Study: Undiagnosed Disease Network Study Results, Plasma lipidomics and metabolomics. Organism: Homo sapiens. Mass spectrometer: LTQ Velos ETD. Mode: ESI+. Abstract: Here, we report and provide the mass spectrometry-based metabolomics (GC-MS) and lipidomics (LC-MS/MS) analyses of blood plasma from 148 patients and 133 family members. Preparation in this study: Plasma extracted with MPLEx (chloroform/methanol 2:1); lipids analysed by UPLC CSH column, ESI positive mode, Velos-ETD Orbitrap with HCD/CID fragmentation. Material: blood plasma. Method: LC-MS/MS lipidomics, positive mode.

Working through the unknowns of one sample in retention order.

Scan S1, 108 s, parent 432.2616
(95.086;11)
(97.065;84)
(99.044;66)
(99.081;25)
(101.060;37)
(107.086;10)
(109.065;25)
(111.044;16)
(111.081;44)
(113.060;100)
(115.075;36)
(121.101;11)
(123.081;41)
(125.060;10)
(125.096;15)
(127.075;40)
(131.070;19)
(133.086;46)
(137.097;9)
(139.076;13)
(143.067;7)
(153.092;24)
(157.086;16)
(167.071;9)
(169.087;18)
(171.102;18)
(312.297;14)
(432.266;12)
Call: By mass alone: 171.102 C9H15O3+, 169.087 C9H13O3+, 167.071 C9H11O3+, 153.092 C9H13O2+, 133.086 C6H13O3+, 131.070 C6H11O3+, 127.075 C7H11O2+, 125.096 C8H13O+, 123.081 C8H11O+, 121.101 C9H13+, 115.075 C6H11O2+, 113.060 C6H9O2+, 111.081 C7H11O+, 111.044 C6H7O2+, 109.065 C7H9O+, 107.086 C8H11+, 101.060 C5H9O2+, 99.081 C6H11O+, 99.044 C5H7O2+, 97.065 C6H9O+, 95.086 C7H11+. Possible markers: 133.086 (polyethylene glycol unit). No confident formula. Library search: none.

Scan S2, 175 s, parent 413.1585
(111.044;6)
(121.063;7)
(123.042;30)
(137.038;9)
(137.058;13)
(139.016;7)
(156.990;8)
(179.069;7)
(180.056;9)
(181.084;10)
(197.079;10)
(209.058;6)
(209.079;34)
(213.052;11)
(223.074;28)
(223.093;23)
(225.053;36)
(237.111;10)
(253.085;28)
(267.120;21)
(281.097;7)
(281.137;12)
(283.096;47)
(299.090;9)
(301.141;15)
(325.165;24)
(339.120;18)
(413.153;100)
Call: By mass alone: 111.044 C6H7O2+. No confident formula. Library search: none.

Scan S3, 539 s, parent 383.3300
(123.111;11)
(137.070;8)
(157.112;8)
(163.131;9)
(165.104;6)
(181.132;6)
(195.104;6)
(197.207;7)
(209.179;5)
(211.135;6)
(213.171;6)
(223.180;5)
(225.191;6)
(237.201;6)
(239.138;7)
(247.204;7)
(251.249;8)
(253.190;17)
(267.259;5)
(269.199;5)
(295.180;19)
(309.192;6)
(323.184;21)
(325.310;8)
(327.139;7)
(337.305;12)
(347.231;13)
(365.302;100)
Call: Tentative composition C27H43O+. A better scan would help confirm this.

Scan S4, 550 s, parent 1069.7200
(104.107;48) "C5H14NO+"
(487.281;73)
(546.355;100)
Call: Ion formula C52H108N2NaO14P2+; adduct and structure open.

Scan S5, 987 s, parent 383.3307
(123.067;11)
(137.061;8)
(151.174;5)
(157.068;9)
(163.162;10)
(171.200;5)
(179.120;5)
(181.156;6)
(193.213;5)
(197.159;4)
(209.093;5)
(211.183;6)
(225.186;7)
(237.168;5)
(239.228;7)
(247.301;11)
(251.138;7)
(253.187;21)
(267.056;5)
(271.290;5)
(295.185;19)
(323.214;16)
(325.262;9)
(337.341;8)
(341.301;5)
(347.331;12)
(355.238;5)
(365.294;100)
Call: Tentative composition C27H43O+. A better scan would help confirm this.

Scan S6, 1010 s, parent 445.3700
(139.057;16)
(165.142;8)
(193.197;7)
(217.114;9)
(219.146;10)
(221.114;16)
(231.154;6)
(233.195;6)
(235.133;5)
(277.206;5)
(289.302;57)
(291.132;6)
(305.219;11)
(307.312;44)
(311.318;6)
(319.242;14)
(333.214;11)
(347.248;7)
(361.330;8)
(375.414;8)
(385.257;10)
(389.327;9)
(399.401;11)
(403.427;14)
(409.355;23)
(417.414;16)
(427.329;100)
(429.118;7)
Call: Ion formula C29H49O3+; adduct and structure open. A better scan would help confirm this. Some main peaks are unassigned, so the spectrum may be mixed.

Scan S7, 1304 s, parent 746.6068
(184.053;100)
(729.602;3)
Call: Tentative composition C42H85NO7P+. Class: Glycerophospholipids.

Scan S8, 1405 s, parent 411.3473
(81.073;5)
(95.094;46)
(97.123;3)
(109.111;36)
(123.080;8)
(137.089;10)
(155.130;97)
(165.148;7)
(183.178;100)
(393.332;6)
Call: Ion formula C25H47O4+; adduct and structure open. A better scan would help confirm this. Some main peaks are unassigned, so the spectrum may be mixed.

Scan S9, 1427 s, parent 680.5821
(383.312;100)
(463.389;65)
(491.517;4)
(519.478;39) "C34H63O3+"
(663.626;8)
Call: Tentative composition C41H78NO6+.

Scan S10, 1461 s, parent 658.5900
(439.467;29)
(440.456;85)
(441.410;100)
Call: Tentative composition C39H78NO6+. The selected precursor is its M+2 isotope peak.

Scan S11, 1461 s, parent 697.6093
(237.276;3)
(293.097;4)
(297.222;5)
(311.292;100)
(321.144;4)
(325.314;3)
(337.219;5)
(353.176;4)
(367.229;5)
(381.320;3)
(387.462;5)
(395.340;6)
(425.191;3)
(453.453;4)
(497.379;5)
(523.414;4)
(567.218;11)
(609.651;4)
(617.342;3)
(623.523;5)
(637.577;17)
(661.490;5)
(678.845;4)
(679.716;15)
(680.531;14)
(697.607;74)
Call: Tentative composition C41H81N2O6+. Another ion of the same compound would help confirm this.

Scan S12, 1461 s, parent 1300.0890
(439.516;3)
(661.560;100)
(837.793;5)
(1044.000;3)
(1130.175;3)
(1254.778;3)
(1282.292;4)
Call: Ion formula C78H148NaO12+; adduct and structure open. Another ion of the same compound would help confirm this. Some main peaks are unassigned, so the spectrum may be mixed.

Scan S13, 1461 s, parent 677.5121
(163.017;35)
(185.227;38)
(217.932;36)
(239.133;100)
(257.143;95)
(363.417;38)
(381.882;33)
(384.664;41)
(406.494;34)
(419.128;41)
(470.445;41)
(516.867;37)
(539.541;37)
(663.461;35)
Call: Tentative composition C39H74KO6+. Another ion of the same compound would help confirm this.

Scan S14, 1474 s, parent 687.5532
(95.086;1) "C7H11+"
(97.101;1) "C7H13+"
(109.101;2) "C8H13+"
(123.117;1) "C9H15+"
(127.112;2) "C8H15O+"
(135.117;1) "C10H15+"
(183.175;2) "C12H23O+"
(265.253;1) "C18H33O+"
(383.317;15) "C23H43O4+"
(405.299;12) "C23H42NaO4+"
(411.348;1) "C25H47O4+"
(437.364;1) "C27H49O4+"
(439.380;1) "C27H51O4+"
(459.346;1) "C27H48NaO4+"
(465.395;15) "C29H53O4+"
(487.377;13) "C29H52NaO4+"
(493.426;1)
(515.407;1)
(521.458;10) "C33H61O4+"
(543.440;7) "C33H60NaO4+"
(549.489;1)
(687.555;100) "C41H76NaO6+ (precursor)"
Call: Tentative composition C41H76NaO6+.

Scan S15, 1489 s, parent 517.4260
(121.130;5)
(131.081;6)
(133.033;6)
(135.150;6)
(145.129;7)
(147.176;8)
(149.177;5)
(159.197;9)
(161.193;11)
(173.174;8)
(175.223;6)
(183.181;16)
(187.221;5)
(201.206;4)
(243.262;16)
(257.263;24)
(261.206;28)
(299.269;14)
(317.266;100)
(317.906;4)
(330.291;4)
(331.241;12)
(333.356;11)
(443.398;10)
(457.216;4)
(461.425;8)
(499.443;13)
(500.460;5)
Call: Ion formula C33H57O4+; adduct and structure open. A better scan would help confirm this.

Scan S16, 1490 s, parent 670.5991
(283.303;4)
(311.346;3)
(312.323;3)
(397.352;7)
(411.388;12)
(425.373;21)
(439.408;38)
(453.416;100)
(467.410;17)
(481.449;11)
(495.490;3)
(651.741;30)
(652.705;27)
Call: Ion formula C40H80NO6+; adduct and structure open. A better scan would help confirm this.

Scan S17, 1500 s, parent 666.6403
(311.296;100) "C20H39O2+"
(312.299;13)
(666.642;26) "C42H84NO4+ (precursor)"
Call: Tentative composition C42H84NO4+.
Structure candidates for C42H84NO4 [M]+, most likely first: 30% dimethylbis[2-(octadecanoyloxy)ethyl]azanium, CCCCCCCCCCCCCCCCCC(=O)OCC[N+](C)(C)CCOC(=O)CCCCCCCCCCCCCCCCC; 70% something else

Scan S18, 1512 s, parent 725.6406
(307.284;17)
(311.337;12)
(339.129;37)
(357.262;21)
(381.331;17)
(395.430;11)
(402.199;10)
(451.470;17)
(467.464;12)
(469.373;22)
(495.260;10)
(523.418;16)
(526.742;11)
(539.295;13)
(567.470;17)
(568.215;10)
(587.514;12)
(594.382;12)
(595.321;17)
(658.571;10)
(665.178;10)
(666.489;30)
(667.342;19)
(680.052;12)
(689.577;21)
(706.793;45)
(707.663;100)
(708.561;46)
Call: Tentative composition C43H85N2O6+. Another ion of the same compound would help confirm this.

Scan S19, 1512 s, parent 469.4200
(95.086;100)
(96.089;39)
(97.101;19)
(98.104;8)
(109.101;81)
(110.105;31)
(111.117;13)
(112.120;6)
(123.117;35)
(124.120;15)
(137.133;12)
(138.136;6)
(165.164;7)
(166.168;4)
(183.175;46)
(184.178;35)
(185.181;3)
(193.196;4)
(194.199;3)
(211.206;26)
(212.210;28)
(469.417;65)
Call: By mass alone: 165.164 C12H21+, 137.133 C10H17+, 123.117 C9H15+, 111.117 C8H15+, 109.101 C8H13+, 97.101 C7H13+, 95.086 C7H11+. No confident formula. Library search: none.
